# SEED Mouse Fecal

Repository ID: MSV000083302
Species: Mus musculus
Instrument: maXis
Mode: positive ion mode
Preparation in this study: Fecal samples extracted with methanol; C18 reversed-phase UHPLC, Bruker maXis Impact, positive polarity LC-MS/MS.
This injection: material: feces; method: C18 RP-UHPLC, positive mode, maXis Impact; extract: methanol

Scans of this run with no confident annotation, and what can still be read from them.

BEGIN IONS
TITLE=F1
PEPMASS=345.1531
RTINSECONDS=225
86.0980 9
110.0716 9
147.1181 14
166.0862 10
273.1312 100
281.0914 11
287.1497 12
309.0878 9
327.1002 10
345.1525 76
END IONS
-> Low-mass fragments fit 147.1181 C11H15+, 110.0716 C5H8N3+.

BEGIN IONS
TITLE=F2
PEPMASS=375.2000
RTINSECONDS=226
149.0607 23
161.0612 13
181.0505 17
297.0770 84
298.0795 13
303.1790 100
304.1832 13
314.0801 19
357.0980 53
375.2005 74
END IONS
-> Composition C16H32NaO8+; not identified further. A better scan would help confirm this.

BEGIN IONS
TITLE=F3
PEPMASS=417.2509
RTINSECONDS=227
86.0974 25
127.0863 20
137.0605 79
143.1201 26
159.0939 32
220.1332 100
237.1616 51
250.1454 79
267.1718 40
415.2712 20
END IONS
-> Likely formula C22H32N4O4 ([M+H]+, ion C22H33N4O4+). A better scan would help confirm this.
Peak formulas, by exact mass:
  267.1718 = C14H23N2O3+
  250.1454 = C14H20NO3+
  237.1616 = C13H21N2O2+
  220.1332 = C11H16N4O+•
  137.0605 = C8H9O2+
  86.0974 = C5H12N+
Possible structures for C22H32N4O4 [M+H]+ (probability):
  CC(C)CC(NC(=O)C(Cc1c[nH]c2ccccc12)NC(=O)C(N)C(C)C)C(=O)O: 0.07
  CCC(C)C(NC(=O)C(Cc1c[nH]c2ccccc12)NC(=O)C(N)C(C)C)C(=O)O: 0.04
  none of these: 0.89

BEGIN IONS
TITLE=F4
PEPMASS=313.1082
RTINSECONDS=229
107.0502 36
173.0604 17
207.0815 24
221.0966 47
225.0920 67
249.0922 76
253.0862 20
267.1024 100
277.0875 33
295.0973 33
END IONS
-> Likely formula C18H16O5 ([M+H]+, ion C18H17O5+).
Peak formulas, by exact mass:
  295.0973 = C18H15O4+ loss of H2O
  277.0875 = C18H13O3+ loss of 2 H2O
  267.1024 = C17H15O3+ loss of CH2O2
  253.0862 = C16H13O3+ loss of C2H4O2
  249.0922 = C17H13O2+ loss of CH2O2 + H2O
  225.0920 = C15H13O2+ loss of C3H4O3
  221.0966 = C16H13O+ loss of C2H4O4
  207.0815 = C15H11O+
  173.0604 = C11H9O2+
  107.0502 = C7H7O+

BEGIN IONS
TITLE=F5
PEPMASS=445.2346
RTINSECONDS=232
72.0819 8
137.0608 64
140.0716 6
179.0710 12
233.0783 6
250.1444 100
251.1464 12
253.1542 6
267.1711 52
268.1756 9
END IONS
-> Tentatively JBIR-94, COc1cc(CCC(=O)NCCCCNC(=O)CCc2ccc(O)c(OC)c2)ccc1O (C24H32N2O6, [M+H]+). Likely class: Phenols.
Peak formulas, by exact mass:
  267.1711 = C14H23N2O3+
  250.1444 = C14H20NO3+
  233.0783 = C8H13N2O6+
  179.0710 = C10H11O3+
  140.0716 = C7H10NO2+
  137.0608 = C8H9O2+
  72.0819 = C4H10N+
Possible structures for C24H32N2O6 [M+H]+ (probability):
  JBIR-94, COc1cc(CCC(=O)NCCCCNC(=O)CCc2ccc(O)c(OC)c2)ccc1O: 0.67
  none of these: 0.33

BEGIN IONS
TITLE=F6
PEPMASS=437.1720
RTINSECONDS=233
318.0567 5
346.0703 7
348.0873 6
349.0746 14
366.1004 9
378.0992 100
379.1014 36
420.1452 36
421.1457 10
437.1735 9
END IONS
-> Losses from the precursor: NH3 to 420.1452, C3H9N to 378.0992.

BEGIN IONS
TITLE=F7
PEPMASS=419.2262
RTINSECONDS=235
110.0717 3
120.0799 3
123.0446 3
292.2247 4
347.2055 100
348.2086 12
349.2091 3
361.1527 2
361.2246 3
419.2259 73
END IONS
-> Likely formula C18H36O9 ([M+Na]+, ion C18H36NaO9+). Likely class: Carboxylic acids and derivatives.
Peak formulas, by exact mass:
  419.2259 = precursor
  347.2055 = C15H32NaO7+ loss of C3H4O2
Possible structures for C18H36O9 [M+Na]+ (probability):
  CCCOCCOCCOCCOCCOCCOCCOCCC(=O)O: 0.06
  O=C(O)CCOCCCOCCCOCCCOCCCOCC(O)CO (in silico): 0.04
  CC(C)OCCOCCOCCOCCOCCOCCOCCC(=O)O: 0.04
  COCCOCCOCCOCCOCCCOCCCOCCC(=O)O (in silico): 0.03
  none of these: 0.83

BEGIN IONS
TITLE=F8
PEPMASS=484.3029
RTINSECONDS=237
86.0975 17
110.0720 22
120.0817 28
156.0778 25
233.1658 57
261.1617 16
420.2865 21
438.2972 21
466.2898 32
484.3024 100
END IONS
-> Losses from the precursor: CH2O2 to 438.2972, CH2O2 + H2O to 420.2865. Low-mass fragments fit 120.0817 C8H10N+, 86.0975 C5H12N+. Possible markers: 120.0817 (phenylalanine immonium), 86.0975 (leucine or isoleucine immonium).

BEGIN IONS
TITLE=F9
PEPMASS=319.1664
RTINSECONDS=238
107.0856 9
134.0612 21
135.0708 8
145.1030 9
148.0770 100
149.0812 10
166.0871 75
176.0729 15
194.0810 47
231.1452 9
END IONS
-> Likely formula C17H22N2O4 ([M+H]+, ion C17H23N2O4+).
Peak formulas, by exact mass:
  176.0729 = C10H10NO2+
  166.0871 = C9H12NO2+
  148.0770 = C9H10NO+
  145.1030 = C11H13+
  134.0612 = C8H8NO+
  107.0856 = C8H11+

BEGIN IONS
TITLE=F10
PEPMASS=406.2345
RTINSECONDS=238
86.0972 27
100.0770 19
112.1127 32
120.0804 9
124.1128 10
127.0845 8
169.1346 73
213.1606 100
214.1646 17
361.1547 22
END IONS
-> Likely formula C21H31N3O5 ([M+H]+, ion C21H32N3O5+). A better scan would help confirm this.
Peak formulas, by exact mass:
  213.1606 = C11H21N2O2+
  169.1346 = C9H17N2O+
  124.1128 = C8H14N+
  112.1127 = C7H14N+
  100.0770 = C5H10NO+
  86.0972 = C5H12N+

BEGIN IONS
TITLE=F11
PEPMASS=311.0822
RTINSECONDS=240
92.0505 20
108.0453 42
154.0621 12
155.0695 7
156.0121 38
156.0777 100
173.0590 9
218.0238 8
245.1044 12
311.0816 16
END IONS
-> Likely Sulfadimethoxine, COc1cc(NS(=O)(=O)c2ccc(N)cc2)nc(OC)n1 (C12H14N4O4S, [M+H]+). Likely class: Benzene and substituted derivatives.
Peak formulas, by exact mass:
  311.0816 = precursor
  245.1044 = C12H13N4O2+ loss of H2O2S
  218.0238 = C6H8N3O4S+ (piece *S(=O)(=O)Nc1cc(OC)nc(OC)n1)
  156.0777 = C6H10N3O2+ (piece *Nc1cc(OC)nc(OC)n1)
  156.0121 = C6H6NO2S+ (piece *S(=O)(=O)c1ccc(N)cc1)
  154.0621 = C6H8N3O2+ (piece *Nc1cc(OC)nc(OC)n1)
  108.0453 = C6H6NO+
  92.0505 = C6H6N+ (piece *c1ccc(N)cc1)
Possible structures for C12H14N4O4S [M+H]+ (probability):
  Sulfadimethoxine, COc1cc(NS(=O)(=O)c2ccc(N)cc2)nc(OC)n1: 0.79
  sulphamoprine, COc1cc(OC)nc(NS(=O)(=O)c2ccc(N)cc2)n1: 0.09
  Sulfadoxine, COc1ncnc(NS(=O)(=O)c2ccc(N)cc2)c1OC: 0.05
  none of these: 0.07

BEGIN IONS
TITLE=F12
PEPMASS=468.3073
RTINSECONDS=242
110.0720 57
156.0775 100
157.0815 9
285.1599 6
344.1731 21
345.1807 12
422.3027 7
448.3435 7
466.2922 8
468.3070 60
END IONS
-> Likely formula C24H41N3O6 ([M+H]+, ion C24H42N3O6+). A better scan would help confirm this.
Peak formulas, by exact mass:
  468.3070 = precursor
  422.3027 = C23H40N3O4+ loss of CH2O2
  156.0775 = C6H10N3O2+
  110.0720 = C5H8N3+

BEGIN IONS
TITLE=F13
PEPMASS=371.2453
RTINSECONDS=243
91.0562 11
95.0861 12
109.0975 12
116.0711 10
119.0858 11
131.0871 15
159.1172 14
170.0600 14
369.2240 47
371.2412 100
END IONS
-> Low-mass fragments fit 159.1172 C12H15+, 131.0871 C10H11+, 119.0858 C9H11+, 116.0711 C5H10NO2+, 95.0861 C7H11+.

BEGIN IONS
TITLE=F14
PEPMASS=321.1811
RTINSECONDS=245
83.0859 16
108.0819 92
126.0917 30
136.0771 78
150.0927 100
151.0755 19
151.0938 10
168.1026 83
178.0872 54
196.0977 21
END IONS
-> Likely formula C17H24N2O4 ([M+H]+, ion C17H25N2O4+).
Peak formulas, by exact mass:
  196.0977 = C10H14NO3+
  178.0872 = C10H12NO2+
  168.1026 = C9H14NO2+
  151.0755 = C9H11O2+
  150.0927 = C9H12NO+
  136.0771 = C8H10NO+
  126.0917 = C7H12NO+
  108.0819 = C7H10N+
  83.0859 = C6H11+

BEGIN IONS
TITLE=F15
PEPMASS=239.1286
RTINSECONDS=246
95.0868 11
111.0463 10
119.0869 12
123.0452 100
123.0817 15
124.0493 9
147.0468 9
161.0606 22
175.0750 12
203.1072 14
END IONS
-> Likely formula C13H18O4 ([M+H]+, ion C13H19O4+).
Peak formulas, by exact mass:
  203.1072 = C13H15O2+ loss of 2 H2O
  161.0606 = C10H9O2+ loss of C3H10O2
  123.0817 = C8H11O+
  123.0452 = C7H7O2+
  119.0869 = C9H11+
  95.0868 = C7H11+
